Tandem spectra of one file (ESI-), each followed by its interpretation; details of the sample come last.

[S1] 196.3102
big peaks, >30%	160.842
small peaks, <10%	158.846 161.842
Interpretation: Reads as inorganic or metal-containing ion. Observed at 14.2 min. Energy setting: 35.

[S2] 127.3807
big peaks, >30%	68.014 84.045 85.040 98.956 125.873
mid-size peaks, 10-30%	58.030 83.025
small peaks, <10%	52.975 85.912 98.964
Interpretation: No confident match or formula. Observed at 13.7 min. Energy setting: 35.

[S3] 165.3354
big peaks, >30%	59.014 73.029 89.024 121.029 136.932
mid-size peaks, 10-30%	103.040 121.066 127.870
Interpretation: No annotation. Observed at 14.2 min. Energy setting: 35.

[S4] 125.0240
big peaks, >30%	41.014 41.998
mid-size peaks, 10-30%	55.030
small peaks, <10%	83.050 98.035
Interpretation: By mass alone: 55.030 C2H3N2-. The spectrum may be mixed. Observed at 16.0 min. Energy setting: 35.

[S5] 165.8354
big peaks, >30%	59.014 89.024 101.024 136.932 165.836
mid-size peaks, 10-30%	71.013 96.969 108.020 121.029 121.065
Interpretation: Unknown. The spectrum may be mixed. Observed at 14.2 min. Energy setting: 35.

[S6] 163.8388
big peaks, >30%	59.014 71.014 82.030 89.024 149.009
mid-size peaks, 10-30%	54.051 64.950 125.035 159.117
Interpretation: Not annotated. The spectrum may be mixed. Observed at 14.0 min. Energy setting: 35.

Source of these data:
Mass spectrometer: Thermo Orbitrap Exploris 480
Run type: pooled QC
Sample: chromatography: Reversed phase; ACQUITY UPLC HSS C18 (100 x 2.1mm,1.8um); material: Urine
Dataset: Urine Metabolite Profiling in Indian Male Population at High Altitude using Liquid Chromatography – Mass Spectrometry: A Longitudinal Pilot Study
